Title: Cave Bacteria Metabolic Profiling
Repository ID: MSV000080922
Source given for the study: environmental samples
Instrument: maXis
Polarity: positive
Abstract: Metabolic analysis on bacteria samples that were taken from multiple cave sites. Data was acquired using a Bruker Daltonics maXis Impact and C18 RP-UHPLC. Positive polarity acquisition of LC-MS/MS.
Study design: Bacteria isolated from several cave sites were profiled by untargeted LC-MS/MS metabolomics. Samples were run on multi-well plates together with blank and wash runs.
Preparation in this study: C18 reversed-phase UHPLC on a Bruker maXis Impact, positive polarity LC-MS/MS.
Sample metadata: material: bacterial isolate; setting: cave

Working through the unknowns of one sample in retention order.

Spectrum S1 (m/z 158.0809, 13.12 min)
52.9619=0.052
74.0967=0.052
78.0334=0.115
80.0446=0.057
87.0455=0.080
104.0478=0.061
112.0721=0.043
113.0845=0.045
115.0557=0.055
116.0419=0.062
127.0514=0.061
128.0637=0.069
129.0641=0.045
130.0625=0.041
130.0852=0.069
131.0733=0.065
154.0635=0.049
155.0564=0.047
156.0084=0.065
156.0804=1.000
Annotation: Tentative composition C7H12NO3+. A better scan would help confirm this. Much of the strong signal is not assigned to this ion.

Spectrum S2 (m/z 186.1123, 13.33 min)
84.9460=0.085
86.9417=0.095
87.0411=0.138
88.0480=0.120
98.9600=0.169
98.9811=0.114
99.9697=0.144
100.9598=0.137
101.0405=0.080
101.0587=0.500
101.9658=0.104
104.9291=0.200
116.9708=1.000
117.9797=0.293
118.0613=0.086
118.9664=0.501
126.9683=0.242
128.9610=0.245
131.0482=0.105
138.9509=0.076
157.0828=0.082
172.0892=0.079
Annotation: Tentative composition C9H16NO3+. This spectrum alone may not be enough to confirm it. Much of the strong signal is not assigned to this ion.

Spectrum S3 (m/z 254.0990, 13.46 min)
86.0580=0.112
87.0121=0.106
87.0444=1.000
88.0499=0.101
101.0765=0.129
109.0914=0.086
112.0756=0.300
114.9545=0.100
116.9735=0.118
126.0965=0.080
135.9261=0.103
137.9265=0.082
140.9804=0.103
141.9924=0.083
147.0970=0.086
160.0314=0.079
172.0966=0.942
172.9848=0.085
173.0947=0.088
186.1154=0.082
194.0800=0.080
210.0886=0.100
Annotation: C10H17NNaO5+; most likely C10H17NO5 as [M+Na]+. No structure assigned. A better scan would help confirm this. (p = 0.74).
Candidates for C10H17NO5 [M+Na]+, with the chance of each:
  2-[acetyl(2-acetyloxyethyl)amino]ethyl acetate, CC(=O)OCCN(CCOC(C)=O)C(C)=O 37%
  none of these 63%
Annotated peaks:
  87.0444 = C4H7O2+
  112.0756 = C6H10NO+
  140.9804 = C3H2NaO5+
  172.0966 = C8H14NO3+ loss of C2H3NaO2
  194.0800 = C8H13NNaO3+ loss of C2H4O2
